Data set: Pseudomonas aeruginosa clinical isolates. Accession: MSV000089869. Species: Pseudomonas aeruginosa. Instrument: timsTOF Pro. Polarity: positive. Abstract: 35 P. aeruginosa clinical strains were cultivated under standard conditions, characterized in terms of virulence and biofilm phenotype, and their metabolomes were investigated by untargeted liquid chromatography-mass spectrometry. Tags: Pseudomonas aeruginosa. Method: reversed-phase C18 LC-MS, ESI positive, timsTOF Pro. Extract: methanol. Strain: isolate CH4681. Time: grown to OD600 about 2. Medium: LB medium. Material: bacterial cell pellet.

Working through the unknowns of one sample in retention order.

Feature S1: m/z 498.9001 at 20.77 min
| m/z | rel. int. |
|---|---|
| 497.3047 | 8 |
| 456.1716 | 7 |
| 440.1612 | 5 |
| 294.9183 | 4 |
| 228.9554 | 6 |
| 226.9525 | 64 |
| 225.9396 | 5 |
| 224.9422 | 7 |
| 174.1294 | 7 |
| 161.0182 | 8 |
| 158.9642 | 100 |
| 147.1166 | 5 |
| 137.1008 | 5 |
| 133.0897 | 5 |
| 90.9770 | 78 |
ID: Reads as salt cluster ion (C7H3O10F6Na6+).

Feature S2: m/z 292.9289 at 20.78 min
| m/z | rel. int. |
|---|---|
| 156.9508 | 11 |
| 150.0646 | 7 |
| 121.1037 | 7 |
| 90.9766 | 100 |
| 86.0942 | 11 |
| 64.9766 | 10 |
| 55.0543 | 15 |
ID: Likely inorganic or metal-containing ion. A better scan would help confirm this.

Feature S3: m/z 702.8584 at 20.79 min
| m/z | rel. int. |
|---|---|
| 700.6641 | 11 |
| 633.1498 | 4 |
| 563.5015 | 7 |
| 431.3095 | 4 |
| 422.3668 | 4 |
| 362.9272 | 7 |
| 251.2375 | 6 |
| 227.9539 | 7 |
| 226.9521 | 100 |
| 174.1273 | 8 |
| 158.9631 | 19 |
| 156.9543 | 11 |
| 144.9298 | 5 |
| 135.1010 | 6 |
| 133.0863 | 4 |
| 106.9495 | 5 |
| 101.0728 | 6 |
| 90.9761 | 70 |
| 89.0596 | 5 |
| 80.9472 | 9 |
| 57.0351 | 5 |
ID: Reads as salt cluster ion (C7H14O21P2Na9+). A better scan would help confirm this.

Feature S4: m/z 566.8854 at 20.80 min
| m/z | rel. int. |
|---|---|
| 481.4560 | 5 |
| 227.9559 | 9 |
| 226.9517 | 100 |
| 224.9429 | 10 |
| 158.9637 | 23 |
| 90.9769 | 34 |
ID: Likely inorganic or metal-containing ion.

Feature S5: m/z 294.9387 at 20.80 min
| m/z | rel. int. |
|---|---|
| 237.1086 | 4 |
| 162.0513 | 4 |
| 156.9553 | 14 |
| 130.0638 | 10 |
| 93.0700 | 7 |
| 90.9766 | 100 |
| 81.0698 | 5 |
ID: Reads as salt cluster ion (C4O4F6Na3+).

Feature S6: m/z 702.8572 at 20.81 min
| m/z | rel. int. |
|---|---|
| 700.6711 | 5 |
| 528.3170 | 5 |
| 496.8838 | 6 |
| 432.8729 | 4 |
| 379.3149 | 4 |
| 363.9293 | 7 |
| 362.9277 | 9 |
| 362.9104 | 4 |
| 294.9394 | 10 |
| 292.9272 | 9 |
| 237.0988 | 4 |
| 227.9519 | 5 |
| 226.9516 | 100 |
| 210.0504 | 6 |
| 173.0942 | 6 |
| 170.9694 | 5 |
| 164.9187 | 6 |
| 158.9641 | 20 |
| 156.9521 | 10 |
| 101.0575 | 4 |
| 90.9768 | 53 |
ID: Reads as salt cluster ion (C7H14O21P2Na9+). A better scan would help confirm this.

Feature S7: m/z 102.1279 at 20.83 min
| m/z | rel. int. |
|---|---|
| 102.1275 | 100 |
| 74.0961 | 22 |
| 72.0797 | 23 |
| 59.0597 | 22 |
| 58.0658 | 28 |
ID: Tentatively Triethylamine, CCN(CC)CC or a related isomer (C6H15N, [M+H]+). Likely class: Organonitrogen compounds.
Structure candidates for C6H15N [M+H]+, most likely first: Triethylamine, CCN(CC)CC: 0.49 | none of these: 0.51
Peak assignments: 102.1275 C6H16N+ (precursor) | 74.0961 C4H12N+ (C2H4 lost) | 58.0658 C3H8N+ (C3H8 lost)

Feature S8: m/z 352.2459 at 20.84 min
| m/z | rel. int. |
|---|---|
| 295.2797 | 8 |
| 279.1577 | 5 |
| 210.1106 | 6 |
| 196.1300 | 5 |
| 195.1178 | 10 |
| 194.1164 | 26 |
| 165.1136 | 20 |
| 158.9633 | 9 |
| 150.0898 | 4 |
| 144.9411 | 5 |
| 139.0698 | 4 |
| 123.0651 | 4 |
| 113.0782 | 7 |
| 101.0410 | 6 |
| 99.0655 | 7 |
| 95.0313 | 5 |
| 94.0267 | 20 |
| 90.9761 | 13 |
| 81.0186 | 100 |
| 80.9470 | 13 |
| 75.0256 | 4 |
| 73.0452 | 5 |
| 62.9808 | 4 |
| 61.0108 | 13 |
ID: Ion C18H35NNaO4+, likely [M+Na]+ of C18H35NO4; structure open. A better scan would help confirm this.
Structure candidates for C18H35NO4 [M+Na]+, most likely first: CCCCCCCCC1OOC(CCCCCCCC(N)=O)O1 (in silico): 0.11 | none of these: 0.89
Peak assignments: 210.1106 C9H17NNaO3+ | 196.1300 C9H19NNaO2+ | 150.0898 C7H13NNaO+ | 123.0651 C4H11O4+ | 94.0267 C3H5NNaO+ | 81.0186 CH5O4+

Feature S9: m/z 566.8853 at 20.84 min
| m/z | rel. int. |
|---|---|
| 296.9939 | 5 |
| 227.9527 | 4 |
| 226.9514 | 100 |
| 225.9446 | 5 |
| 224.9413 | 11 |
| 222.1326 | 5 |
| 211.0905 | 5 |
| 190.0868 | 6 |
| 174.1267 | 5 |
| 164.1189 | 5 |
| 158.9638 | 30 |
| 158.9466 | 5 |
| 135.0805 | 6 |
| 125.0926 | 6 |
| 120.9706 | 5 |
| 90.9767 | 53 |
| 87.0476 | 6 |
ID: Likely inorganic or metal-containing ion.

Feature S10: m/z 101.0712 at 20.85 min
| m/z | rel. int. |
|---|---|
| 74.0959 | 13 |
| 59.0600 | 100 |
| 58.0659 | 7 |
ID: Ion C4H9N2O+, likely [M+H]+ of C4H8N2O; structure open. Likely class: Carboxylic acids and derivatives.
Structure candidates for C4H8N2O [M+H]+, most likely first: CC(=O)N(C)C=N (in silico): 0.20 | none of these: 0.80
Peak assignments: 59.0600 C2H7N2+ (C2H2O lost) | 58.0659 C3H8N+ (HNCO lost)

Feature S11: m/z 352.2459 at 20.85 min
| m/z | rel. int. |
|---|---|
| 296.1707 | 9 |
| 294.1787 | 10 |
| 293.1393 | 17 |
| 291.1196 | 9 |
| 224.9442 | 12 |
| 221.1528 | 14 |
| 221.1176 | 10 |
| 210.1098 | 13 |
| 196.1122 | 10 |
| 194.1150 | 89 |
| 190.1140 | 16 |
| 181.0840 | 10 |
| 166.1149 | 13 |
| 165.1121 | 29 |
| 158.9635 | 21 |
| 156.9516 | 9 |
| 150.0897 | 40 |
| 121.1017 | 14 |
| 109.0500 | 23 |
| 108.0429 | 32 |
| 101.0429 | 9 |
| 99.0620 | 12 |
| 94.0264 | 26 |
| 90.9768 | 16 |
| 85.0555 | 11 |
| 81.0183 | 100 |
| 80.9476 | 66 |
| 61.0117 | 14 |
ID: Ion formula probably C18H35NNaO4+.
Structure candidates for C18H35NO4 [M+Na]+, most likely first: CCCCCCCCC1OOC(CCCCCCCC(N)=O)O1 (in silico): 0.14 | none of these: 0.86
Peak assignments: 210.1098 C9H17NNaO3+ | 194.1150 C9H17NNaO2+ | 181.0840 C8H14NaO3+ | 165.1121 C7H17O4+ | 150.0897 C7H13NNaO+ | 121.1017 C9H13+ | 109.0500 C3H9O4+ | 108.0429 C4H7NNaO+ | 94.0264 C3H5NNaO+ | 81.0183 CH5O4+

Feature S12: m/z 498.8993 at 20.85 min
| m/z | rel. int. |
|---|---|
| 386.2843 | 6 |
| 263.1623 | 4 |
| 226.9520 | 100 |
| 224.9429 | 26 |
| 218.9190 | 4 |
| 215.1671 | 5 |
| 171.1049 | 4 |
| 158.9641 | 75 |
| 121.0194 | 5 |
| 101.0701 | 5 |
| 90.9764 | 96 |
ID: Reads as salt cluster ion (C7H3O10F6Na6+).

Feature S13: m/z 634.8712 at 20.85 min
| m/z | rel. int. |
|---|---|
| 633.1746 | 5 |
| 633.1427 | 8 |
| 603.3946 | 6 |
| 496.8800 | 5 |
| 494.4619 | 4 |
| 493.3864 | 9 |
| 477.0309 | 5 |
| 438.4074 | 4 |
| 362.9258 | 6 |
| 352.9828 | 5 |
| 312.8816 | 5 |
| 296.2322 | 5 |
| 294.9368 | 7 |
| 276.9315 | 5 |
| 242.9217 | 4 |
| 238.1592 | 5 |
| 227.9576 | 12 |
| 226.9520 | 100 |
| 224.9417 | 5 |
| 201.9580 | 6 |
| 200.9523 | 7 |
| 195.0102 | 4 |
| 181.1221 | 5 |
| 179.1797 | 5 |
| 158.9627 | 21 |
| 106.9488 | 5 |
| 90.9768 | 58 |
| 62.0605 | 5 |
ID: Likely inorganic or metal-containing ion.

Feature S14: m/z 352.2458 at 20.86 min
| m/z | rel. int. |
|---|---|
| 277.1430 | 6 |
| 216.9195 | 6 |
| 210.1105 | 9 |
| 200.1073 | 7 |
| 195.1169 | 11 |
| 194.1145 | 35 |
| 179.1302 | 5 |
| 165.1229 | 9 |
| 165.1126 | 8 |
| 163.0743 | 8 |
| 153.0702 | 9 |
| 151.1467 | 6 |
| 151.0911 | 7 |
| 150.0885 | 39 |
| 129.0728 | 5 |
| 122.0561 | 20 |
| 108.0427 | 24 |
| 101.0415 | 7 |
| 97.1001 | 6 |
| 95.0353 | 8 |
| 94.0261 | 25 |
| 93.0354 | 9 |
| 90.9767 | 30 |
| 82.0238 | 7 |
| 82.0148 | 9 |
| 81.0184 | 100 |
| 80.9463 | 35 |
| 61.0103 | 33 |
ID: Ion formula probably C18H35NNaO4+.
Structure candidates for C18H35NO4 [M+Na]+, most likely first: CCCCCCCCC1OOC(CCCCCCCC(N)=O)O1 (in silico): 0.14 | none of these: 0.86
Peak assignments: 210.1105 C9H17NNaO3+ | 194.1145 C9H17NNaO2+ | 165.1126 C7H17O4+ | 150.0885 C7H13NNaO+ | 108.0427 C4H7NNaO+ | 94.0261 C3H5NNaO+ | 81.0184 CH5O4+

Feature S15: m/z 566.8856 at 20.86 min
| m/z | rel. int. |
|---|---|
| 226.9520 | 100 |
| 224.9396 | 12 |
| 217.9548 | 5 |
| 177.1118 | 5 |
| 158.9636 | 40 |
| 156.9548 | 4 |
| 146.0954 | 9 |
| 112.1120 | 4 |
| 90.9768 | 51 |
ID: Likely inorganic or metal-containing ion.

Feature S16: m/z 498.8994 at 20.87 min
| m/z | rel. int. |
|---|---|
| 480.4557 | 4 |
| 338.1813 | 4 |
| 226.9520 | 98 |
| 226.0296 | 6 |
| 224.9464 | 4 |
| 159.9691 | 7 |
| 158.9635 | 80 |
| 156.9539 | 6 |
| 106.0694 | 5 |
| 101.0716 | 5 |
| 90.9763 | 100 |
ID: Reads as salt cluster ion (C7H3O10F6Na6+).

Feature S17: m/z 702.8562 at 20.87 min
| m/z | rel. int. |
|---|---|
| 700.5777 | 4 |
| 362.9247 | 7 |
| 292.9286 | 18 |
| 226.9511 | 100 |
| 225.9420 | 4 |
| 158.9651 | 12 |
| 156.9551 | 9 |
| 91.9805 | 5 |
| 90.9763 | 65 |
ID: Reads as salt cluster ion (C7H14O21P2Na9+). A better scan would help confirm this.

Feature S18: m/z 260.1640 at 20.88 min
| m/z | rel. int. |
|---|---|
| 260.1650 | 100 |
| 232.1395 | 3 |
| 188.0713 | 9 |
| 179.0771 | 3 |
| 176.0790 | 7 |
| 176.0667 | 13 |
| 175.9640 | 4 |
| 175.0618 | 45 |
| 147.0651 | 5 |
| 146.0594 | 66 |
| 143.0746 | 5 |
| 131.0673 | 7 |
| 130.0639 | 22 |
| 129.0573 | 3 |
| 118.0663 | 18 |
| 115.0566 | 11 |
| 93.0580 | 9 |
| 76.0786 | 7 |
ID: Tentatively 2-heptyl-3-hydroxy-4(1H)-Quinolone, CCCCCCCc1nc2ccccc2c(O)c1O (C16H21NO2, [M+H]+). A better scan would help confirm this.
Structure candidates for C16H21NO2 [M+H]+, most likely first: 2-heptyl-3-hydroxy-4(1H)-Quinolone, CCCCCCCc1nc2ccccc2c(O)c1O: 0.63 | none of these: 0.37
Peak assignments: 260.1650 C16H22NO2+ (precursor) | 188.0713 C11H10NO2+ (C5H12 lost) | 175.0618 C10H9NO2+• | 146.0594 C9H8NO+ | 93.0580 C6H7N+•

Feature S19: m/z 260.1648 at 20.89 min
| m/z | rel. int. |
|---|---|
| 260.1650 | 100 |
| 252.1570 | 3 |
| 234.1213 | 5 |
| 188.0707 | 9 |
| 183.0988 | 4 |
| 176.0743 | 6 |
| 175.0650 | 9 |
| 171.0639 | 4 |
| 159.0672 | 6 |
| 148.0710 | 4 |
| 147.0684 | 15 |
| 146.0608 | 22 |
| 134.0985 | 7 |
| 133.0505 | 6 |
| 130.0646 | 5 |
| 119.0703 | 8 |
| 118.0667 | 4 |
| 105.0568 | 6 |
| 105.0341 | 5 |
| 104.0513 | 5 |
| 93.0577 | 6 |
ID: [M+H]+ of C16H21NO2, probably 2-heptyl-3-hydroxy-4(1H)-Quinolone, CCCCCCCc1nc2ccccc2c(O)c1O. A better scan would help confirm this.
Structure candidates for C16H21NO2 [M+H]+, most likely first: 2-heptyl-3-hydroxy-4(1H)-Quinolone, CCCCCCCc1nc2ccccc2c(O)c1O: 0.76 | none of these: 0.24
Peak assignments: 260.1650 C16H22NO2+ (precursor) | 188.0707 C11H10NO2+ (C5H12 lost) | 159.0672 C10H9NO+• | 147.0684 C9H9NO+• | 146.0608 C9H8NO+ | 130.0646 C9H8N+ | 105.0568 C7H7N+• | 105.0341 C7H5O+ | 93.0577 C6H7N+•
